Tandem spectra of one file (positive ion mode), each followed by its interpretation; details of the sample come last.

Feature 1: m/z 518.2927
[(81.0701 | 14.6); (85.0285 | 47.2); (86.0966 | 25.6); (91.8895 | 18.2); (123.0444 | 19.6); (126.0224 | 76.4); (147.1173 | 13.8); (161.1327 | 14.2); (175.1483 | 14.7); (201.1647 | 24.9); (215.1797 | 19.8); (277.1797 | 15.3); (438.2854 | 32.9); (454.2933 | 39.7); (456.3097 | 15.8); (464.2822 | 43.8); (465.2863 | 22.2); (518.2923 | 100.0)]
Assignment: Tentatively CC(CCC(=O)NCCS(C)=O)C1CCC2C3C(=O)CC4CC(O)CCC4(C)C3CC(O)C12C (C27H45NO5S, [M+Na]+). Class: Steroids and steroid derivatives. Another ion of the same compound would help confirm this. Retention 224 s.
Peak assignments: 81.0701 C6H9+ | 85.0285 C4H5O2+ | 86.0966 C5H12N+ | 123.0444 C7H7O2+ | 126.0224 C2H8NO3S+ | 147.1173 C11H15+ | 161.1327 C12H17+ | 175.1483 C13H19+ | 201.1647 C15H21+ | 215.1797 C16H23+ | 277.1797 C17H25O3+ | 454.2933 C26H41NNaO4+ (CH4OS lost) | 456.3097 C26H43NNaO4+ (CH2OS lost) | 518.2923 C27H45NNaO5S+ precursor

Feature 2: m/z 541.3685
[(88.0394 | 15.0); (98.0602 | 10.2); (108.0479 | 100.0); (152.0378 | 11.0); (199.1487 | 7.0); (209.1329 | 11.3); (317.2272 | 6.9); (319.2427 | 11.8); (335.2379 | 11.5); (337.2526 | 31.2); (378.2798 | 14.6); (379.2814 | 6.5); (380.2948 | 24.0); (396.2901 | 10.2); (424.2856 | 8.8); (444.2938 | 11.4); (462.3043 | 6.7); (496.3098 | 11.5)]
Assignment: Neutral losses: C2H7N to 496.3098. Low-mass fragments fit 98.0602 C5H8NO+, 88.0394 C3H6NO2+. Formula candidates: C29H53N2O5S+ (score 0.13, explains 92%). Retention 225 s.

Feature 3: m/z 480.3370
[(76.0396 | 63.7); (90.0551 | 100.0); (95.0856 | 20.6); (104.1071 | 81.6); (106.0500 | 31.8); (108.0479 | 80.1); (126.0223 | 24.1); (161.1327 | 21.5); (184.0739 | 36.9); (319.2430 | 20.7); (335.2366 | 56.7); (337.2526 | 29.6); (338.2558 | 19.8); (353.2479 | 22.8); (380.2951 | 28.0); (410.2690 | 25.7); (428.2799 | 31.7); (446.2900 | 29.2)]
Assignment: Low-mass fragments fit 161.1327 C12H17+, 106.0500 C3H8NO3+, 104.1071 C5H14NO+, 95.0856 C7H11+, 90.0551 C3H8NO2+, 76.0396 C2H6NO2+. Retention 227 s.

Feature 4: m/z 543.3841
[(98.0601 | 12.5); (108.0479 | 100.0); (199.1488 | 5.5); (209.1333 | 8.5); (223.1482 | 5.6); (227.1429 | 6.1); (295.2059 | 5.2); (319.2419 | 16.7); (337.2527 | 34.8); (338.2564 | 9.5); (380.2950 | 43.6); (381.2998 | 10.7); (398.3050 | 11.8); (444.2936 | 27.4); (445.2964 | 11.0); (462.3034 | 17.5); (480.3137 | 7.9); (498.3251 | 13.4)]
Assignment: Low-mass fragments fit 98.0601 C5H8NO+. Formula candidates: C29H55N2O5S+ (score 0.09, explains 96%). Retention 227 s.

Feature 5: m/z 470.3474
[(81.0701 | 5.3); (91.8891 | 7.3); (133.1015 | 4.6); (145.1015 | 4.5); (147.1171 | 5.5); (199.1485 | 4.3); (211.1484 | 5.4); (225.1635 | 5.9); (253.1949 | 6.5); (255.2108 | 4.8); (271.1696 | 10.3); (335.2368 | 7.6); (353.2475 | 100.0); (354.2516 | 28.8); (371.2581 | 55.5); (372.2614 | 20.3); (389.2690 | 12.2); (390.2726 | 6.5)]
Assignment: Best ion formula, uncertain: C26H48NO6+. Retention 232 s.
Peak assignments: 81.0701 C6H9+ | 133.1015 C10H13+ | 145.1015 C11H13+ | 147.1171 C11H15+ | 199.1485 C15H19+ | 211.1484 C16H19+ | 225.1635 C17H21+ | 253.1949 C19H25+ | 255.2108 C19H27+ | 353.2475 C24H33O2+ | 371.2581 C24H35O3+ (C2H13NO3 lost) | 389.2690 C24H37O4+ (C2H11NO2 lost)

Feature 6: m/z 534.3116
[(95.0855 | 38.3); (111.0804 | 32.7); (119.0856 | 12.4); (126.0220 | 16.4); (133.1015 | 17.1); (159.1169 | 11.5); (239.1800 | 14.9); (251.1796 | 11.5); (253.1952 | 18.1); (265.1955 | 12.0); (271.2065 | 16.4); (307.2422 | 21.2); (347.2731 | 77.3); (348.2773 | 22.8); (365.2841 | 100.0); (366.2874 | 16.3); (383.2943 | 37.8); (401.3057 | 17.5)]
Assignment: Best ion formula, uncertain: C26H48NO8S+. Another ion of the same compound would help confirm this. Retention 234 s.

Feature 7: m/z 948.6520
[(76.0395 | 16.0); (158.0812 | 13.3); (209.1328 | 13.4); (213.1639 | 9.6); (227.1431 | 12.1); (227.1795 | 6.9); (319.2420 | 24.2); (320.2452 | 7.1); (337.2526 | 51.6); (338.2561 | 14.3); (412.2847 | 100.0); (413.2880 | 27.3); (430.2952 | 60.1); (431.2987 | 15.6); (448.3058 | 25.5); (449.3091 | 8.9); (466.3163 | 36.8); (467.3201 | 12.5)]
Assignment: Tentatively glycocholic acid, CC(CCC(=O)NCC(=O)O)C1CCC2C3C(O)CC4CC(O)CCC4(C)C3CC(O)C12C (C26H43NO6, [2M+NH4]+). Class: Steroids and steroid derivatives. Another ion of the same compound would help confirm this. Retention 234 s.
Peak assignments: 76.0395 C2H6NO2+ | 158.0812 C7H12NO3+ | 209.1328 C16H17+ | 213.1639 C16H21+ | 227.1431 C16H19O+ | 227.1795 C17H23+ | 319.2420 C24H31+ | 337.2526 C24H33O+ | 412.2847 C26H38NO3+ | 430.2952 C26H40NO4+ | 448.3058 C26H42NO5+ | 466.3163 C26H44NO6+

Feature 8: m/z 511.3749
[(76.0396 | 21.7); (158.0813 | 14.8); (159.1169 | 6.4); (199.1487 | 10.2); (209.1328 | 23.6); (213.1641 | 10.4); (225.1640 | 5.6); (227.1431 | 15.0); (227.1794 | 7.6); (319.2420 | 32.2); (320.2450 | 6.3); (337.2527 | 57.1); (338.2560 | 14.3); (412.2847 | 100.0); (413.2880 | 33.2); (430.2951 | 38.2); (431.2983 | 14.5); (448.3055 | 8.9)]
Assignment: C28H51N2O6+; most likely C28H47NO6 as [M+NH4]+. No structure assigned. A better scan would help confirm this. Retention 234 s.
Structure candidates for C28H47NO6 [M+NH4]+, most likely first: CCOC(=O)CNC(=O)CCC(C)C1CCC2C3C(O)CC4CC(O)CCC4(C)C3CC(O)C12C 29% | not listed 71%
Peak assignments: 76.0396 C2H6NO2+ | 158.0813 C7H12NO3+ | 159.1169 C12H15+ | 199.1487 C15H19+ | 209.1328 C16H17+ | 213.1641 C16H21+ | 225.1640 C17H21+ | 227.1431 C16H19O+ | 227.1794 C17H23+ | 412.2847 C26H38NO3+ (C2H13NO3 lost) | 430.2951 C26H40NO4+ (C2H11NO2 lost) | 448.3055 C26H42NO5+ (C2H9NO lost)

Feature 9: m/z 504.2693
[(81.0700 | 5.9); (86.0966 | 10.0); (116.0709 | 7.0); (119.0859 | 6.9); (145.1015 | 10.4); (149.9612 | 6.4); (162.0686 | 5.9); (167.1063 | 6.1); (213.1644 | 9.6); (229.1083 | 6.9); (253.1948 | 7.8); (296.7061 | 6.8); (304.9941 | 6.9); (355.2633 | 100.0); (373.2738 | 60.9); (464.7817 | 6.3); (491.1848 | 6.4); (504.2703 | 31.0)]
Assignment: Low-mass fragments fit 145.1015 C11H13+, 119.0859 C9H11+, 116.0709 C5H10NO2+, 86.0966 C5H12N+, 81.0700 C6H9+. Formula candidates: C22H44NNaO8P+ (score 0.18, explains 73%). Retention 235 s.

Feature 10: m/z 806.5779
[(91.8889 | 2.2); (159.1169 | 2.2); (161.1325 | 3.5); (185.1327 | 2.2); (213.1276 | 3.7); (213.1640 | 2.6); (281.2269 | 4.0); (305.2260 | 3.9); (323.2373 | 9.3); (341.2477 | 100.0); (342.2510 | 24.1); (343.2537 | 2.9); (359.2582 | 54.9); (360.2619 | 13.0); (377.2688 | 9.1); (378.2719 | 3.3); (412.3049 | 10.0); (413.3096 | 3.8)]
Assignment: [2M+NH4]+ of C23H38O5; probably Norcholic acid, CC(CC(=O)O)C1CCC2C3C(O)CC4CC(O)CCC4(C)C3CC(O)C12C or a near isomer. Class: Steroids and steroid derivatives. Another ion of the same compound would help confirm this. Retention 240 s.
Peak assignments: 323.2373 C23H31O+ | 341.2477 C23H33O2+ | 359.2582 C23H35O3+ | 377.2688 C23H37O4+ | 412.3049 C23H42NO5+

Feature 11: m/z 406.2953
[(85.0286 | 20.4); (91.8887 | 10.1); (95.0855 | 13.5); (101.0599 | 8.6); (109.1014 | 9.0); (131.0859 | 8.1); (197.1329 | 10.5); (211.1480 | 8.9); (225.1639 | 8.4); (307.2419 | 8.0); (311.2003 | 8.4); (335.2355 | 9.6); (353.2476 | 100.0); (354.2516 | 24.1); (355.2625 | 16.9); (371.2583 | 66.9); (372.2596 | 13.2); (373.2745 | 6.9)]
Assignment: Best ion formula, uncertain: C24H40NO4+. Class: Steroids and steroid derivatives. Retention 246 s.
Structure candidates for C24H36O4 [M+NH4]+, most likely first: 3alpha,12alpha-Dihydroxy-5beta-chola-7,14-dien-24-oic Acid, CC(CCC(=O)O)C1CC=C2C3=CCC4CC(O)CCC4(C)C3CC(O)C21C 43% | not listed 57%
Peak assignments: 85.0286 C4H5O2+ | 95.0855 C7H11+ | 101.0599 C5H9O2+ | 109.1014 C8H13+ | 131.0859 C10H11+ | 197.1329 C15H17+ | 211.1480 C16H19+ | 307.2419 C23H31+ (CH9NO4 lost) | 311.2003 C21H27O2+ (C3H13NO2 lost) | 353.2476 C24H33O2+ (2 H2O + NH3 lost) | 371.2583 C24H35O3+ (H2O + NH3 lost)

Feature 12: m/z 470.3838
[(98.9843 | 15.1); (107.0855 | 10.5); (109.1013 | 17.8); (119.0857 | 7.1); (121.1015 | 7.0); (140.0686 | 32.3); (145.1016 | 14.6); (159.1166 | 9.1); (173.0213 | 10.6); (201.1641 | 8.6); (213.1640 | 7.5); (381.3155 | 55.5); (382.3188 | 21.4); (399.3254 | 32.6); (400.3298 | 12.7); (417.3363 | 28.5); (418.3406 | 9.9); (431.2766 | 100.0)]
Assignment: Ion formula C27H52NO5+; adduct and structure open. A better scan would help confirm this. Some main peaks are unassigned, so the spectrum may be mixed. Retention 246 s.

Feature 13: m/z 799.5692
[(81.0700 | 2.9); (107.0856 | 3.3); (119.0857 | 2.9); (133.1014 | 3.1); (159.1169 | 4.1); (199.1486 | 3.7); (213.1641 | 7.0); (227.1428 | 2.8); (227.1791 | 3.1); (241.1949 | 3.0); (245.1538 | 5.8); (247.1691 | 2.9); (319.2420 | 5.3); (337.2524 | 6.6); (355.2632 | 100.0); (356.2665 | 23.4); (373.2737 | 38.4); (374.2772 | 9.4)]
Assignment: Best ion formula, uncertain: C48H79O9+. Another ion of the same compound would help confirm this. Retention 256 s.
Peak assignments: 159.1169 C12H15+ | 213.1641 C16H21+ | 245.1538 C16H21O2+ | 319.2420 C24H31+ | 337.2524 C24H33O+ | 355.2632 C24H35O2+ | 373.2737 C24H37O3+

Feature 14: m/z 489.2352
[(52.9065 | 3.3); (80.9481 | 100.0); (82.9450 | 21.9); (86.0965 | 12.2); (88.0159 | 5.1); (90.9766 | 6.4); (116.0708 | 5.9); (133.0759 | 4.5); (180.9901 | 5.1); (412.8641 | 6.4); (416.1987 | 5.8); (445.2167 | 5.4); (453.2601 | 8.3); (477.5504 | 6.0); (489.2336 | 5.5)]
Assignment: Low-mass fragments fit 116.0708 C5H10NO2+, 86.0965 C5H12N+. Retention 263 s.

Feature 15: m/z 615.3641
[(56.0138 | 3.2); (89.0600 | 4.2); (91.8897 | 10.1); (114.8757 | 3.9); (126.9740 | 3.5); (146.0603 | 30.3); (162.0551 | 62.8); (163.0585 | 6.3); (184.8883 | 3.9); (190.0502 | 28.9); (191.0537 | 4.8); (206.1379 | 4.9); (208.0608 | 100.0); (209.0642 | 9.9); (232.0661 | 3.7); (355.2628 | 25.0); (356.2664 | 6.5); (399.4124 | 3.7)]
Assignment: Best ion formula, uncertain: C34H51N2O8+. Class: Steroids and steroid derivatives. Retention 286 s.
Peak assignments: 146.0603 C9H8NO+ | 162.0551 C9H8NO2+ | 190.0502 C10H8NO3+ | 208.0608 C10H10NO4+ | 355.2628 C24H35O2+

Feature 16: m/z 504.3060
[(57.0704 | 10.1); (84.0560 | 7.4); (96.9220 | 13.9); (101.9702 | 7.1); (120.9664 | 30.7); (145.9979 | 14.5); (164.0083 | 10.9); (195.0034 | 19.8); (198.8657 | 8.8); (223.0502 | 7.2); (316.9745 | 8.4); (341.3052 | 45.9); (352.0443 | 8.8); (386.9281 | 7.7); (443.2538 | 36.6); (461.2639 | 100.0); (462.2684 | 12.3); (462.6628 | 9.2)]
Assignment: Probably LPE 18:0, C23H48NO7P, as [M+Na]+. A better scan would help confirm this. Retention 343 s.
Peak assignments: 57.0704 C4H9+ | 145.9979 C2H6NNaO3P+ | 164.0083 C2H8NNaO4P+ | 195.0034 C3H9NaO6P+ | 341.3052 C21H41O3+ | 443.2538 C21H41NaO6P+ (C2H7NO lost) | 461.2639 C21H43NaO7P+ (C2H5N lost)

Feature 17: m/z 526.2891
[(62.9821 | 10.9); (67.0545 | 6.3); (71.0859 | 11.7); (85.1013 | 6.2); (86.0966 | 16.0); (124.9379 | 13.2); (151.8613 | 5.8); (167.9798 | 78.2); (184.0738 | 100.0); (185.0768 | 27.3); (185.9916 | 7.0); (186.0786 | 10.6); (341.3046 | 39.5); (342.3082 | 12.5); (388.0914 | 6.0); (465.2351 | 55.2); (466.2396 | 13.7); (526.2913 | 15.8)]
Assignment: Low-mass fragments fit 86.0966 C5H12N+, 85.1013 C6H13+, 71.0859 C5H11+, 67.0545 C5H7+. Retention 343 s.

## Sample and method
Sample origin: Mus musculus
Instrument: Q Exactive
Material: feces
Title: Mono-Colonized GF Reporter Mice
